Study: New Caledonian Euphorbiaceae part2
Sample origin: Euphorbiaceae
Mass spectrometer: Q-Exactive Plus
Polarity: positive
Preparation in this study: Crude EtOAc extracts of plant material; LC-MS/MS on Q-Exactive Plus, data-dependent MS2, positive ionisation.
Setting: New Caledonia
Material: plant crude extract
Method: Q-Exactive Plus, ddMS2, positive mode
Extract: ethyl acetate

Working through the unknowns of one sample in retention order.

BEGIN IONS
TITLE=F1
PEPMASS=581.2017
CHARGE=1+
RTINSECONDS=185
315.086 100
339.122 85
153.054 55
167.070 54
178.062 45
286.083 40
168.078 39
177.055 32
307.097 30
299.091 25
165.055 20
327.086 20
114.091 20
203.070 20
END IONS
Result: Low-mass fragments fit 114.091 C6H12NO+.

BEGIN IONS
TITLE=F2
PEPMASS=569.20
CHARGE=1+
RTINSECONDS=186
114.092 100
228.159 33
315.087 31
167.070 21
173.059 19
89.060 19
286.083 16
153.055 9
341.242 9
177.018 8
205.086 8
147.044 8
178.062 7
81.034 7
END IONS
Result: Low-mass fragments fit 153.055 C8H9O3+, 114.092 C6H12NO+, 89.060 C4H9O2+, 81.034 C5H5O+.

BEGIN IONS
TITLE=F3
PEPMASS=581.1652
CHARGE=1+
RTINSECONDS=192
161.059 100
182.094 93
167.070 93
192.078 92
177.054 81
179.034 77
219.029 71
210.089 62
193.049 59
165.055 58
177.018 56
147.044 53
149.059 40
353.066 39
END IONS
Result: No annotation.

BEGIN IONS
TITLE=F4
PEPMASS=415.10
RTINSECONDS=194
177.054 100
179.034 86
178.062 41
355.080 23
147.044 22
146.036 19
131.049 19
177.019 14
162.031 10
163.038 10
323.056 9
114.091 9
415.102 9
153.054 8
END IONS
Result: Low-mass fragments fit 114.091 C6H12NO+.

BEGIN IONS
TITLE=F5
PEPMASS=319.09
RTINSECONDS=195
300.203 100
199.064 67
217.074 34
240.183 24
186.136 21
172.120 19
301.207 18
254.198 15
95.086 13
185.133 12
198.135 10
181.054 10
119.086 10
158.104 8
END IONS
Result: Low-mass fragments fit 119.086 C9H11+, 95.086 C7H11+.

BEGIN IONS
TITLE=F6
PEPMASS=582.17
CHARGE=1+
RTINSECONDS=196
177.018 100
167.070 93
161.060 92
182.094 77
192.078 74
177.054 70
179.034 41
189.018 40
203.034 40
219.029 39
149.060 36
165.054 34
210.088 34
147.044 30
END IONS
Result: Best ion formula, uncertain: C30H29O12+. What was isolated is the M+1 isotope of that ion. (p = 0.77)

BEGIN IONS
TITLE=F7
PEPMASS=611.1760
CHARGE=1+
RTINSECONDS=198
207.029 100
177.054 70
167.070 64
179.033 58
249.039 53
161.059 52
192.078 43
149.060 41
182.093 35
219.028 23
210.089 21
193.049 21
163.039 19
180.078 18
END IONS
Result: No confident match or formula.

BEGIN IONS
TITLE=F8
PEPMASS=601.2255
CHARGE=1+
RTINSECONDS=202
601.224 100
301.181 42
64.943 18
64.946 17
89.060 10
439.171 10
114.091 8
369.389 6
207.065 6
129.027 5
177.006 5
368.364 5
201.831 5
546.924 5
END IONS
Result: Low-mass fragments fit 114.091 C6H12NO+, 89.060 C4H9O2+.

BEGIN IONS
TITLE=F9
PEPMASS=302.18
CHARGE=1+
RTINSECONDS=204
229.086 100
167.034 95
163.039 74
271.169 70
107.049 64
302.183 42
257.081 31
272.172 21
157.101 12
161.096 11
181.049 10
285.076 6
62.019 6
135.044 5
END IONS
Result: No confident match or formula.

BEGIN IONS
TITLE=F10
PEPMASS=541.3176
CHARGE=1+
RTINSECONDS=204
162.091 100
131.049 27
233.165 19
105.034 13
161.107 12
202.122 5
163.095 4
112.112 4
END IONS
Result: Low-mass fragments fit 161.107 C10H13N2+.

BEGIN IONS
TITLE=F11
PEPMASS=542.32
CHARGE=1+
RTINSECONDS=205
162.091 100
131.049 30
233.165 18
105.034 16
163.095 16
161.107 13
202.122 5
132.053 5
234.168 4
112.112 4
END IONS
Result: Best ion formula, uncertain: C33H41N4O3+. What was isolated is the M+1 isotope of that ion. (p = 0.74)

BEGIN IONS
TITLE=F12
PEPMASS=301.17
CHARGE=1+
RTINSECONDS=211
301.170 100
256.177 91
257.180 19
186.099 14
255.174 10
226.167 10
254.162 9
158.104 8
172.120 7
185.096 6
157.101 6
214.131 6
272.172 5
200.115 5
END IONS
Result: Low-mass fragments fit 157.101 C12H13+.

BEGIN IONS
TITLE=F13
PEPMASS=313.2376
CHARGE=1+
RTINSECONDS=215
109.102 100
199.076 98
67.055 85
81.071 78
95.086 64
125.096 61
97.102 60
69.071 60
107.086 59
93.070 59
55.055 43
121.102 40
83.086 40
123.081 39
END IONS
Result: Low-mass fragments fit 125.096 C8H13O+, 123.081 C8H11O+, 109.102 C8H13+, 107.086 C8H11+, 97.102 C7H13+, 95.086 C7H11+, 93.070 C7H9+, 83.086 C6H11+, 81.071 C6H9+, 67.055 C5H7+.

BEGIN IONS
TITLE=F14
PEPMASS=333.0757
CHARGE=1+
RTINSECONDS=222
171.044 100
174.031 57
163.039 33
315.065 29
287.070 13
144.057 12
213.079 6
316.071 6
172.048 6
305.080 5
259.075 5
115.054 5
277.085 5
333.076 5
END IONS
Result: Low-mass fragments fit 115.054 C9H7+.

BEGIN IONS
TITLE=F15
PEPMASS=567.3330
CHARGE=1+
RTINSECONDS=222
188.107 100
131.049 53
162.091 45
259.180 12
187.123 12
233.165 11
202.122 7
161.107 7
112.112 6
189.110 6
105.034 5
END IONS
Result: Low-mass fragments fit 161.107 C10H13N2+, 112.112 C7H14N+.

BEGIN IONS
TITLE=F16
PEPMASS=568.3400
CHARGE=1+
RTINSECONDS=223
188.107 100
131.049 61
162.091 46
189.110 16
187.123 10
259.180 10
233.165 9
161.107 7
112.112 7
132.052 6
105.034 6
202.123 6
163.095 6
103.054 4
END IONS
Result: Low-mass fragments fit 161.107 C10H13N2+, 112.112 C7H14N+.

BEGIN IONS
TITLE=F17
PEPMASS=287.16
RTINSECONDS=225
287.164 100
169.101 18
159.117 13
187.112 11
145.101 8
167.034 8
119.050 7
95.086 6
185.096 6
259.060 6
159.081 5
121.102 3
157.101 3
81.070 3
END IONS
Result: Low-mass fragments fit 159.117 C12H15+, 145.101 C11H13+, 95.086 C7H11+, 81.070 C6H9+.

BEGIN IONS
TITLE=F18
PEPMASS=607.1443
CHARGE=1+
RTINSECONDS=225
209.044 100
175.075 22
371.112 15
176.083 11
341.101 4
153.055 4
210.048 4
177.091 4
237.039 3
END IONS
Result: Unknown.

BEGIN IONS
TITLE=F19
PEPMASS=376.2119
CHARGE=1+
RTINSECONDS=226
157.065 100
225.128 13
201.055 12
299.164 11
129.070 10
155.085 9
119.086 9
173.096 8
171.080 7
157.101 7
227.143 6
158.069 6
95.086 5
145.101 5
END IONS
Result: Low-mass fragments fit 157.101 C12H13+, 155.085 C12H11+, 145.101 C11H13+, 129.070 C10H9+, 119.086 C9H11+, 95.086 C7H11+.

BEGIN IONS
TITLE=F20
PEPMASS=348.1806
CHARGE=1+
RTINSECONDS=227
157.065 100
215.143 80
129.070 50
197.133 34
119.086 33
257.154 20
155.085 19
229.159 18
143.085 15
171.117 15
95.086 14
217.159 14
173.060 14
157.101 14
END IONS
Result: Low-mass fragments fit 171.117 C13H15+, 143.085 C11H11+, 129.070 C10H9+, 119.086 C9H11+, 95.086 C7H11+.

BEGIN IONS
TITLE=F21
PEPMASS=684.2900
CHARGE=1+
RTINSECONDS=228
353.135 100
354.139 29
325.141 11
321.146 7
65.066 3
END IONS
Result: No confident match or formula.

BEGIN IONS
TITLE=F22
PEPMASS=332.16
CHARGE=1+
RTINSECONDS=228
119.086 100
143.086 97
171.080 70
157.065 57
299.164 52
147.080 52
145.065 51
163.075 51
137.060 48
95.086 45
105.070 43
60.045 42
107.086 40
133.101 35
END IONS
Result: Low-mass fragments fit 143.086 C11H11+, 133.101 C10H13+, 119.086 C9H11+, 107.086 C8H11+, 105.070 C8H9+, 95.086 C7H11+, 60.045 C2H6NO+.

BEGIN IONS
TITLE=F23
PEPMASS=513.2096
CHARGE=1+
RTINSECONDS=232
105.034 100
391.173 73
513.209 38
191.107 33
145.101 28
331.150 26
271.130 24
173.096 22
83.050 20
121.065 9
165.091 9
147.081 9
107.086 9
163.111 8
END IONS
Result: Low-mass fragments fit 145.101 C11H13+, 121.065 C8H9O+, 107.086 C8H11+, 83.050 C5H7O+.

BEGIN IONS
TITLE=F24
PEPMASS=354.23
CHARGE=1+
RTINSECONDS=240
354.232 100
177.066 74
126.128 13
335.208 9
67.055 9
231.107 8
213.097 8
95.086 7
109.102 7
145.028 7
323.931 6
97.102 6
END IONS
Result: Low-mass fragments fit 126.128 C8H16N+, 109.102 C8H13+, 97.102 C7H13+, 95.086 C7H11+, 67.055 C5H7+.

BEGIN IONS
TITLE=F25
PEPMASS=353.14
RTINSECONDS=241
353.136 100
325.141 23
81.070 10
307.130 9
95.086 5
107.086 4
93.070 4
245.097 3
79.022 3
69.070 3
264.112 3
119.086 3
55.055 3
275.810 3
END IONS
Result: Low-mass fragments fit 119.086 C9H11+, 107.086 C8H11+, 95.086 C7H11+, 93.070 C7H9+, 81.070 C6H9+, 69.070 C5H9+, 55.055 C4H7+.

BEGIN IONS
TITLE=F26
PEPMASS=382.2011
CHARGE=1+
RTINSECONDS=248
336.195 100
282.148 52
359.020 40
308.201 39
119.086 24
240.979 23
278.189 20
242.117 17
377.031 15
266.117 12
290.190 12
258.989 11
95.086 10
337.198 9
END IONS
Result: Low-mass fragments fit 119.086 C9H11+, 95.086 C7H11+.

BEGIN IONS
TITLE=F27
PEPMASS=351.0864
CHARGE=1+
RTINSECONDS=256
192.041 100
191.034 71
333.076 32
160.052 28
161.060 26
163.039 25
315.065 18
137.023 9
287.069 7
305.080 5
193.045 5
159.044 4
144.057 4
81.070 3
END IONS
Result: No annotation.

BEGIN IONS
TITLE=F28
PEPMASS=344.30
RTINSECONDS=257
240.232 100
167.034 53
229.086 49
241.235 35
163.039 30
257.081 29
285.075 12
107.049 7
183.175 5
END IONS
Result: Best ion formula, uncertain: C19H39N2O3+. What was isolated is the M+1 isotope of that ion.

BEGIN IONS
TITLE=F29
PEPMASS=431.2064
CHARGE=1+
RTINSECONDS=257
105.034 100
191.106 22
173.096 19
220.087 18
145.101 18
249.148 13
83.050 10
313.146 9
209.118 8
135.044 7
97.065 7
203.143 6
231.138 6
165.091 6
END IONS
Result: Low-mass fragments fit 145.101 C11H13+, 97.065 C6H9O+, 83.050 C5H7O+.
